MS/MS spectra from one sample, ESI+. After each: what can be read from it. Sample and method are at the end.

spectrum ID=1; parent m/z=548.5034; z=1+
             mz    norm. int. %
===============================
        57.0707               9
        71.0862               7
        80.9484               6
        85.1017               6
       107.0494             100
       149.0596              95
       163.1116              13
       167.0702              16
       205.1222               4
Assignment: [M+NH4]+ of C35H62O3; probably Irganox 1076, CCCCCCCCCCCCCCCCCCOC(=O)CCc1cc(C(C)(C)C)c(O)c(C(C)(C)C)c1 or a near isomer. Class: Fatty Acyls. Eluted at 1619 s.
Possible structures for C35H62O3 [M+NH4]+ (probability): Irganox 1076, CCCCCCCCCCCCCCCCCCOC(=O)CCc1cc(C(C)(C)C)c(O)c(C(C)(C)C)c1 (0.83) | other (0.17)

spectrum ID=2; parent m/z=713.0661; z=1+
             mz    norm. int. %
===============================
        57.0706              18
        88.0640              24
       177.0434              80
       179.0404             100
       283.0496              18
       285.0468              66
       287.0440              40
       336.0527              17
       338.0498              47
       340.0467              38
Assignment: Fragments with one fitting formula: 57.0706 C4H9+. Eluted at 1616 s.

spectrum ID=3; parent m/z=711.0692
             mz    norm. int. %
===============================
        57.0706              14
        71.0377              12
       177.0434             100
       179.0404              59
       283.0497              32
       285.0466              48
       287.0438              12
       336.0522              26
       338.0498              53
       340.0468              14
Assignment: Fragments with one fitting formula: 57.0706 C4H9+. Eluted at 1616 s.

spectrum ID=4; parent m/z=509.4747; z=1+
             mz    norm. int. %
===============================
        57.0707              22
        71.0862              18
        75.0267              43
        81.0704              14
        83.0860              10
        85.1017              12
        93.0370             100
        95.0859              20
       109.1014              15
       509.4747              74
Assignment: Tentative formulas, best first: C33H65OS+ (98% of fragment height). The first would be C33H64OS as [M+H]+. Under C33H65OS+: assigned ions: 109.1014 C8H13+, 95.0859 C7H11+, 93.0370 C3H9OS+, 75.0267 C3H7S+, 71.0862 C5H11+, 57.0707 C4H9+. Eluted at 1620 s.

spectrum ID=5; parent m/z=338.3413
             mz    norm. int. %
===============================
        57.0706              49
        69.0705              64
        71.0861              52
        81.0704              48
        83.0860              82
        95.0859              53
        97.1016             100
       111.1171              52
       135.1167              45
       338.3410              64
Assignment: C22H44NO+; most likely C22H43NO as [M+H]+. No structure assigned. Class: Fatty Acyls. Eluted at 1623 s.

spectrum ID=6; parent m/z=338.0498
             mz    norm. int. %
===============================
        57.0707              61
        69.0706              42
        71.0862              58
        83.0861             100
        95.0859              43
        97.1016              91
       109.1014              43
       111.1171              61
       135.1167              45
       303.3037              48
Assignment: Fragments with one fitting formula: 135.1167 C10H15+, 111.1171 C8H15+, 109.1014 C8H13+, 97.1016 C7H13+, 95.0859 C7H11+, 83.0861 C6H11+, 71.0862 C5H11+, 57.0707 C4H9+. Eluted at 1623 s.

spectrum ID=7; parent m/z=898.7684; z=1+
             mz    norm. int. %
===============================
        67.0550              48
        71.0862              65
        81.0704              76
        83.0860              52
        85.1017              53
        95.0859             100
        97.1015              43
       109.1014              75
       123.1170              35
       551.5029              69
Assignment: Fragment formulas: 95.0859 C7H11+, 81.0704 C6H9+. C53H104NO9+; most likely C53H100O9 as [M+NH4]+. No structure assigned. Eluted at 1613 s.

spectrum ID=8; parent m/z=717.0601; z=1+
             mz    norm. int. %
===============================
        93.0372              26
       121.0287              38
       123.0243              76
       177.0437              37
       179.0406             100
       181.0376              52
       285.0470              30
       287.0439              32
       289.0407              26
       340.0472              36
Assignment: Unassigned. Eluted at 1626 s.

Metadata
Acquired on: Q Exactive
Run details: run type: blank
Data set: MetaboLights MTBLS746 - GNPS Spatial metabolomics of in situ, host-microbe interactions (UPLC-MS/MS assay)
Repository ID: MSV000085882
